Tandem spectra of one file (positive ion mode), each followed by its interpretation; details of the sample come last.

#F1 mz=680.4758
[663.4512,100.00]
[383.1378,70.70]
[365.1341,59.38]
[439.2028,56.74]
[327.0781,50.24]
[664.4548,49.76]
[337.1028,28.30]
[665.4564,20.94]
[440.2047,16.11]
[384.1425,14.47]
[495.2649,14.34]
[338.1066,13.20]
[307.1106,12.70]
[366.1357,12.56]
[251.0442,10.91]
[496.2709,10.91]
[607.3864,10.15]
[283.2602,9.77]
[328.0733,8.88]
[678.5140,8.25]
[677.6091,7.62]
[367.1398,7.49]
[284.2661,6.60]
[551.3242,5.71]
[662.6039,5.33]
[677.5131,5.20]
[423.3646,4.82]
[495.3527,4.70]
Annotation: Tentatively Tris(2,4-di-tert-butylphenyl)phosphate, CC(C)(C)c1ccc(OP(=O)(Oc2ccc(C(C)(C)C)cc2C(C)(C)C)Oc2ccc(C(C)(C)C)cc2C(C)(C)C)c(C(C)(C)C)c1 (C42H63O4P, [M+NH4]+). This scan alone may not settle the call. Confidence 0.53. Retention 533 s.
Assigned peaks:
  251.0442 C12H12O4P+
  383.1378 C22H24O4P+
  423.3646 C30H47O+
  439.2028 C26H32O4P+
  495.2649 C30H40O4P+
  495.3527 C29H52O4P+
  551.3242 C34H48O4P+
  607.3864 C38H56O4P+
  663.4512 C42H64O4P+
Possible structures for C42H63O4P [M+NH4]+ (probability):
  Tris(2,4-di-tert-butylphenyl)phosphate, CC(C)(C)c1ccc(OP(=O)(Oc2ccc(C(C)(C)C)cc2C(C)(C)C)Oc2ccc(C(C)(C)C)cc2C(C)(C)C)c(C(C)(C)C)c1 (0.53)
  not listed (0.47)

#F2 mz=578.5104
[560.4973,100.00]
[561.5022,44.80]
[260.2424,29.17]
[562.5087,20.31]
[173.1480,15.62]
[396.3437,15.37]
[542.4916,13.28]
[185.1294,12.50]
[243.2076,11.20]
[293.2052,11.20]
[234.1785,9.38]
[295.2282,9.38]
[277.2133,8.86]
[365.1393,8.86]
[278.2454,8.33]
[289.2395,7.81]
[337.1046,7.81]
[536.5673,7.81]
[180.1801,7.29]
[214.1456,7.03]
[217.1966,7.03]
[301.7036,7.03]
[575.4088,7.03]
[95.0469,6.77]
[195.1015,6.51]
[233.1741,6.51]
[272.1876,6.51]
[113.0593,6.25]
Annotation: A weak lead: Cer 36:3;O3, C36H67NO4, [M+H]+. Confidence 0.55. Retention 527 s.
Assigned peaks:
  95.0469 C6H7O+
  113.0593 C6H9O2+
  185.1294 C14H17+
  195.1015 C11H15O3+
  233.1741 C12H25O4+
  243.2076 C18H27+
  277.2133 C18H29O2+
  278.2454 C18H32NO+
  396.3437 C24H46NO3+
  542.4916 C36H64NO2+
  560.4973 C36H66NO3+

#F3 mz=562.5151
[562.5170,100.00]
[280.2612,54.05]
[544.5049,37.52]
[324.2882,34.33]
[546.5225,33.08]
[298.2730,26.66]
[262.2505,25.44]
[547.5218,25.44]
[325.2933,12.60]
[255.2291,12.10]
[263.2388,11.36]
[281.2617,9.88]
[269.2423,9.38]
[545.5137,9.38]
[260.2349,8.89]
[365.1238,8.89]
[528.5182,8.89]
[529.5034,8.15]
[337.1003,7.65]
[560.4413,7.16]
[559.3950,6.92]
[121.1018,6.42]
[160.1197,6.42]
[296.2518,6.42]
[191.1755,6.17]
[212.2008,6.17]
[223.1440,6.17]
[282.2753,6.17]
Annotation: Probably Cer 36:3;O2, C36H67NO3, as [M+H]+. Confidence 0.75. Retention 552 s.
Assigned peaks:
  121.1018 C9H13+
  212.2008 C13H26NO+
  255.2291 C16H31O2+
  260.2349 C18H30N+
  262.2505 C18H32N+
  280.2612 C18H34NO+
  282.2753 C18H36NO+
  298.2730 C18H36NO2+
  324.2882 C20H38NO2+
  544.5049 C36H66NO2+
  562.5170 precursor

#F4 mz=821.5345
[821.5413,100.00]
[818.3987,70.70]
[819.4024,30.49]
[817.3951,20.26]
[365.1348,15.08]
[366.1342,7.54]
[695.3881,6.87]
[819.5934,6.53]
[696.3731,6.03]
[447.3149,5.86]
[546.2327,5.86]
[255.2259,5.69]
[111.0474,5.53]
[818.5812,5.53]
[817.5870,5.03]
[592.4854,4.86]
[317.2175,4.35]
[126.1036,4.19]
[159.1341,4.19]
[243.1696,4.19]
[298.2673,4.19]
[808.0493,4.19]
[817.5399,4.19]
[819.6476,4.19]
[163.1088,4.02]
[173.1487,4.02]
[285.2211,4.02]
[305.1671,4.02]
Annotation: Best ion formula, uncertain: C44H78NaO12+. Another ion of the same compound would help confirm this. Much of the strong signal is not assigned to this ion. Retention 547 s.

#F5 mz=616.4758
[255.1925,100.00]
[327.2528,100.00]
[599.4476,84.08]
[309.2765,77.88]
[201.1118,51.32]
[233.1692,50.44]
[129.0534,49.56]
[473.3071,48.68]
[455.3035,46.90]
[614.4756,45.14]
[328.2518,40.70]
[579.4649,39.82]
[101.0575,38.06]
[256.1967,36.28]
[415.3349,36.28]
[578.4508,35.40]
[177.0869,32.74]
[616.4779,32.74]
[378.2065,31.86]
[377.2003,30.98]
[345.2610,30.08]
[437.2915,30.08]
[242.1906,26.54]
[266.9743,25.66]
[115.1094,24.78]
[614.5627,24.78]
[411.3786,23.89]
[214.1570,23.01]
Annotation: The ion is C34H66NO8+. Class: Fatty Acyls. This scan alone may not settle the call. Confidence 0.95. Retention 542 s.
Assigned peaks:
  101.0575 C5H9O2+
  115.1094 C7H15O+
  129.0534 C6H9O3+
  201.1118 C10H17O4+
  214.1570 C15H20N+
  242.1906 C17H24N+
  255.1925 C15H27O3+
  309.2765 C20H37O2+
  327.2528 C19H35O4+
  345.2610 C19H37O5+
  378.2065 C17H32NO8+
  411.3786 C26H51O3+
  415.3349 C24H47O5+
  473.3071 C25H45O8+
  599.4476 C34H63O8+

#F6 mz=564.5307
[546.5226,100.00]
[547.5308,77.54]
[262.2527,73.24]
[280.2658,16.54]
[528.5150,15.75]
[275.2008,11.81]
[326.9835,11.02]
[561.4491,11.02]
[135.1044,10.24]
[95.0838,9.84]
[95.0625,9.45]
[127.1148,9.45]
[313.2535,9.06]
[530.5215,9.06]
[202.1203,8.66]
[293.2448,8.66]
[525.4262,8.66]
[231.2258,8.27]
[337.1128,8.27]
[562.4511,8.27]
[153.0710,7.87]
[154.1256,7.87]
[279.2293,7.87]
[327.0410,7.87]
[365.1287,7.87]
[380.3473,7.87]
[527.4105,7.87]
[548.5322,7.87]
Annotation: Likely formula C36H69NO3 ([M+H]+, ion C36H70NO3+). Confidence 0.84. Retention 560 s.
Assigned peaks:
  95.0838 C7H11+
  262.2527 C18H32N+
  275.2008 C18H27O2+
  279.2293 C18H31O2+
  293.2448 C19H33O2+
  380.3473 C24H46NO2+
  528.5150 C36H66NO+
  546.5226 C36H68NO2+

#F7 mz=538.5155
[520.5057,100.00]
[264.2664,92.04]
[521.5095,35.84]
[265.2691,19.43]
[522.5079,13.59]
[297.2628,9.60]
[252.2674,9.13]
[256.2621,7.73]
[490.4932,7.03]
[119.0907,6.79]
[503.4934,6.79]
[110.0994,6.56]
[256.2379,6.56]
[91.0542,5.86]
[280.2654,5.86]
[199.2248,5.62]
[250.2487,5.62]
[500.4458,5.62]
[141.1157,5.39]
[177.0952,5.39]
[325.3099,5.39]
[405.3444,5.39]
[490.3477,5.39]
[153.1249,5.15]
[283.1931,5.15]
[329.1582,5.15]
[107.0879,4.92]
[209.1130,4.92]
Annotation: Probably Cer 34:1;O2, C34H67NO3, as [M+H]+. Confidence 0.75. Retention 522 s.
Assigned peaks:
  91.0542 C7H7+
  153.1249 C10H17O+
  250.2487 C17H32N+
  252.2674 C17H34N+
  256.2621 C16H34NO+
  264.2664 C18H34N+
  325.3099 C21H41O2+
  490.4932 C33H64NO+
  520.5057 C34H66NO2+

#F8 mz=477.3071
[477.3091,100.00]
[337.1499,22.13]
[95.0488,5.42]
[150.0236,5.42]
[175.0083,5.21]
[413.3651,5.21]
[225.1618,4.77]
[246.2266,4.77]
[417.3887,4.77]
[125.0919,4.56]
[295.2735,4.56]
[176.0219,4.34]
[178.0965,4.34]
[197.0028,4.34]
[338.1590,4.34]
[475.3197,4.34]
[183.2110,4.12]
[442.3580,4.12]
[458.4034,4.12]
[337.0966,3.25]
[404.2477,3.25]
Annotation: Best ion formula, uncertain: C26H47NaO4P+. This scan alone may not settle the call. Retention 533 s.

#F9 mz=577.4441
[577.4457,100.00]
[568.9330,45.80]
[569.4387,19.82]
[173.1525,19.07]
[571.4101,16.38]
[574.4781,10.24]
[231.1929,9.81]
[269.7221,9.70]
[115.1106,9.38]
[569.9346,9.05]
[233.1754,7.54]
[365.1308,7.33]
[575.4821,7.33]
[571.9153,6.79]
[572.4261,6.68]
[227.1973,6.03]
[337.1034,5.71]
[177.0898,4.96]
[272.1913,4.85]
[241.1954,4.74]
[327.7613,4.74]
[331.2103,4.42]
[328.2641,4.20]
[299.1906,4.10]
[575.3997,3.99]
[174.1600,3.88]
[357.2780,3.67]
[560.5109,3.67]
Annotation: Best ion formula, uncertain: C35H61O6+. Another ion of the same compound would help confirm this. Retention 522 s.

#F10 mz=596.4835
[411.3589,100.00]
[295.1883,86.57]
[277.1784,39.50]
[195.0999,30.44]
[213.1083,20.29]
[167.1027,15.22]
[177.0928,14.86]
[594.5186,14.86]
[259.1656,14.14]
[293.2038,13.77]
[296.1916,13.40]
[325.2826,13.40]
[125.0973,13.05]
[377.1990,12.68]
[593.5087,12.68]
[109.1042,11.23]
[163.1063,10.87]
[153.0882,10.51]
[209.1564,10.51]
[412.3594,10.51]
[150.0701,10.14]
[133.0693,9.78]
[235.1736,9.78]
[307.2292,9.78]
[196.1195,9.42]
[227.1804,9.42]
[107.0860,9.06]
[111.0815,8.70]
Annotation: Best ion formula, uncertain: C35H66NO6+. This scan alone may not settle the call. Retention 561 s.

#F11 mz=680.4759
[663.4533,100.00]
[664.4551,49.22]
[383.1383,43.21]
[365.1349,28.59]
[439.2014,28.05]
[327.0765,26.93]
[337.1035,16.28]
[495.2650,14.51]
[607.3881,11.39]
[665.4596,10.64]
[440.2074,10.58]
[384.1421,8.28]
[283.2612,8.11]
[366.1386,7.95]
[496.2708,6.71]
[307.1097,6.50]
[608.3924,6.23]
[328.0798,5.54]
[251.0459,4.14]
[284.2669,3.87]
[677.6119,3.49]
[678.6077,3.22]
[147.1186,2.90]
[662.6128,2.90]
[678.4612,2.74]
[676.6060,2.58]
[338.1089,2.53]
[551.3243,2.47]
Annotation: [M+NH4]+ of C42H63O4P; a weak lead is Tris(2,4-di-tert-butylphenyl)phosphate, CC(C)(C)c1ccc(OP(=O)(Oc2ccc(C(C)(C)C)cc2C(C)(C)C)Oc2ccc(C(C)(C)C)cc2C(C)(C)C)c(C(C)(C)C)c1 or something close to it. This scan alone may not settle the call. Confidence 0.53. Retention 535 s.
Assigned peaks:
  383.1383 C22H24O4P+
  439.2014 C26H32O4P+
  495.2650 C30H40O4P+
  607.3881 C38H56O4P+
  663.4533 C42H64O4P+
Possible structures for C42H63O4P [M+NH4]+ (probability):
  Tris(2,4-di-tert-butylphenyl)phosphate, CC(C)(C)c1ccc(OP(=O)(Oc2ccc(C(C)(C)C)cc2C(C)(C)C)Oc2ccc(C(C)(C)C)cc2C(C)(C)C)c(C(C)(C)C)c1 (0.43)
  not listed (0.57)

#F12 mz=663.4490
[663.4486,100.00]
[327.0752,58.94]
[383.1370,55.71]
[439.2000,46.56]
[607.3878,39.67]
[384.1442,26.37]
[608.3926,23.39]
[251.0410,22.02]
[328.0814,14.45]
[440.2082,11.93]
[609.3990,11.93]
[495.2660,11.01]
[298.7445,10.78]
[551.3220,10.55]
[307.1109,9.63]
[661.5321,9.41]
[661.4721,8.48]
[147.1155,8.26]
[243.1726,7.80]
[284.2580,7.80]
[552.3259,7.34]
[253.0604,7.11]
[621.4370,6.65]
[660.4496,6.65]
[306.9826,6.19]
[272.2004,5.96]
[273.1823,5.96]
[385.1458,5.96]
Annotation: Best ion formula, uncertain: C42H64O4P+. Confidence 0.84. Retention 534 s.
Assigned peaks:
  147.1155 C11H15+
  243.1726 C17H23O+
  383.1370 C22H24O4P+
  439.2000 C26H32O4P+
  495.2660 C30H40O4P+
  551.3220 C34H48O4P+
  607.3878 C38H56O4P+
  609.3990 C38H58O4P+
  621.4370 C40H62O3P+
  663.4486 precursor
Possible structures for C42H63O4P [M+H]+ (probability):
  Tris(2,4-di-tert-butylphenyl)phosphate, CC(C)(C)c1ccc(OP(=O)(Oc2ccc(C(C)(C)C)cc2C(C)(C)C)Oc2ccc(C(C)(C)C)cc2C(C)(C)C)c(C(C)(C)C)c1 (0.10)
  not listed (0.90)

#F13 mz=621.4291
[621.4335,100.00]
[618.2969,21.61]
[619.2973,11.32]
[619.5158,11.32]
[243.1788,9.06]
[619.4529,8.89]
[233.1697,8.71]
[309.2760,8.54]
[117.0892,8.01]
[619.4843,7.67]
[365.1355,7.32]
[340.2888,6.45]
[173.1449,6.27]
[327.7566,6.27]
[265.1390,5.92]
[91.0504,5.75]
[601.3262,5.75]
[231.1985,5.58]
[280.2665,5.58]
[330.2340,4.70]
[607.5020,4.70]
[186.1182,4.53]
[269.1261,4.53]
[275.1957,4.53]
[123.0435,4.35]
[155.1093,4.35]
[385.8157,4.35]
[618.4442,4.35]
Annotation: Best ion formula, uncertain: C34H62NaO8+. Another ion of the same compound would help confirm this. Retention 539 s.

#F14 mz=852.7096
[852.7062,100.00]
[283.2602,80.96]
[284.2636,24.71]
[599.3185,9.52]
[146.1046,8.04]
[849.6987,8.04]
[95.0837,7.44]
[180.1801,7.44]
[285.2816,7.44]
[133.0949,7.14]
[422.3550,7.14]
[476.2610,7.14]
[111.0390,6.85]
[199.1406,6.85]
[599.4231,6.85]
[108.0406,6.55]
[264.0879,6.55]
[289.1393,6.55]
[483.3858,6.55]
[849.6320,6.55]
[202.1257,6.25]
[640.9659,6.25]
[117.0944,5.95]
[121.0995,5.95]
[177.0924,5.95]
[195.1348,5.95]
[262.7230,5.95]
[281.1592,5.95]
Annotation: Best ion formula, uncertain: C54H94NO6+. Retention 550 s.
Assigned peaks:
  95.0837 C7H11+
  121.0995 C9H13+
  195.1348 C12H19O2+
  264.0879 C13H14NO5+
  283.2602 C18H35O2+
  289.1393 C17H21O4+
  483.3858 C32H51O3+
  599.4231 C37H59O6+

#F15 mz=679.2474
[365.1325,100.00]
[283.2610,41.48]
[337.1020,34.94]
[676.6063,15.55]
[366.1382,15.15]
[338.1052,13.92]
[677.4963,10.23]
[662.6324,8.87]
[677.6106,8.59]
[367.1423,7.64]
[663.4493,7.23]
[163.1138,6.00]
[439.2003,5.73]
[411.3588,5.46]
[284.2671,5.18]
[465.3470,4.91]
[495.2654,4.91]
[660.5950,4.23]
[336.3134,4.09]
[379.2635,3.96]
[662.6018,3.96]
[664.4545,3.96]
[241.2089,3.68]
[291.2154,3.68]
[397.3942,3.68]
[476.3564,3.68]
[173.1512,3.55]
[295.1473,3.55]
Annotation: Best ion formula, uncertain: C35H35N8O5S+. Confidence 0.58. Retention 550 s.
Assigned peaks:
  163.1138 C8H19OS+
Possible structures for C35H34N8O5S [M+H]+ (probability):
  [C-]#[N+]C(=Cc1cc2c(s1)-c1ccc(N(C)CCOC(=O)NCc3ccc(COc4nc(N)nc5nc[nH]c45)cc3)cc1C2(C)C)C(=O)OC (0.20)
  COC(=O)C(C#N)=Cc1cc2c(s1)-c1ccc(N(C)CCOC(=O)NCc3ccc(COc4nc(N)nc5nc[nH]c45)cc3)cc1C2(C)C (0.11)
  not listed (0.69)

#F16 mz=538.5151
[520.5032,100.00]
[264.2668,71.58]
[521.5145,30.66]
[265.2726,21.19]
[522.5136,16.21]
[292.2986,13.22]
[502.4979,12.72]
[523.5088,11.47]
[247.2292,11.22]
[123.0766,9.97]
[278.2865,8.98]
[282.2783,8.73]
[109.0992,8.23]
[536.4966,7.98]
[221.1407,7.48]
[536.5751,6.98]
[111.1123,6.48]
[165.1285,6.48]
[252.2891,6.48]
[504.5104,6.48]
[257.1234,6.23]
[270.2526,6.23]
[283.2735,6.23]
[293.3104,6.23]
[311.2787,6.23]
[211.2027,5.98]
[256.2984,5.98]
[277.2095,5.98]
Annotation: Probably Cer 34:1;O2, C34H67NO3, as [M+H]+. Confidence 0.75. Retention 519 s.
Assigned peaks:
  109.0992 C8H13+
  211.2027 C14H27O+
  256.2984 C17H38N+
  264.2668 C18H34N+
  282.2783 C18H36NO+
  292.2986 C20H38N+
  502.4979 C34H64NO+
  520.5032 C34H66NO2+

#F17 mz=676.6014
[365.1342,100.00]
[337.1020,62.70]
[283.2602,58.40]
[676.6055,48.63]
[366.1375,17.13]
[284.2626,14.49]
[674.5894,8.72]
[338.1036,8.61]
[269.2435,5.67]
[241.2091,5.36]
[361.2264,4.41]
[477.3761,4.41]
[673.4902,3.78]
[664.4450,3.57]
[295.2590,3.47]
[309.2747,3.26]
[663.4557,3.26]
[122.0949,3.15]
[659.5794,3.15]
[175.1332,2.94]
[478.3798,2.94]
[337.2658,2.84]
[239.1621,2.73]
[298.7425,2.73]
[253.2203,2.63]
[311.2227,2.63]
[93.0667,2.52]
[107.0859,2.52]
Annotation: Likely inorganic or metal-containing ion. This scan alone may not settle the call. Confidence 0.73. Retention 554 s.

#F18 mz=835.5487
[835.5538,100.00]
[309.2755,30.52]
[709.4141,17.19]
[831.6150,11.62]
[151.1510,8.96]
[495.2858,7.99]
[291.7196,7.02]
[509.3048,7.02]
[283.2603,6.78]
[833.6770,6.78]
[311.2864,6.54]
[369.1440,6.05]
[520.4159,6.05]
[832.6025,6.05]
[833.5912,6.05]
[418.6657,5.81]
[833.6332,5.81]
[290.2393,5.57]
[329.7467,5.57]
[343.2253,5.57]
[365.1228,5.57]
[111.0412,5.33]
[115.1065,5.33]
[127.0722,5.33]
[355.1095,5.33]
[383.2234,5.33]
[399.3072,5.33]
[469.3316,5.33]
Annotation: Best ion formula, uncertain: C45H80NaO12+. Another ion of the same compound would help confirm this. Confidence 0.73. Retention 561 s.
Assigned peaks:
  111.0412 C4H8NaO2+
  127.0722 C5H12NaO2+
  283.2603 C18H35O2+
  495.2858 C25H44NaO8+
  709.4141 C36H62NaO12+
  835.5538 precursor

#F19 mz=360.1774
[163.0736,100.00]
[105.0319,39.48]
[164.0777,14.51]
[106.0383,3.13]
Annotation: [M+NH4]+ of C20H22O5; probably Di(propylene glycol) dibenzoate, CC(COCC(C)OC(=O)c1ccccc1)OC(=O)c1ccccc1 or a near isomer. Class: Benzene and substituted derivatives. Confidence 0.83. Retention 531 s.
Assigned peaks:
  105.0319 C7H5O+
  163.0736 C10H11O2+
Possible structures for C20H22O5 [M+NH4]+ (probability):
  Di(propylene glycol) dibenzoate, CC(COCC(C)OC(=O)c1ccccc1)OC(=O)c1ccccc1 (0.34)
  2-(2-benzoyloxypropoxy)propyl benzoate, CC(COC(=O)c1ccccc1)OCC(C)OC(=O)c1ccccc1 (0.14)
  2-(1-benzoyloxypropan-2-yloxy)propyl benzoate, CC(COC(=O)c1ccccc1)OC(C)COC(=O)c1ccccc1 (0.06)
  3-(3-benzoyloxypropoxy)propyl benzoate, O=C(OCCCOCCCOC(=O)c1ccccc1)c1ccccc1 (0.04)
  not listed (0.42)

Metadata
Sample origin: Homo sapiens
Acquired on: maXis
Run details: material: skin swab
Data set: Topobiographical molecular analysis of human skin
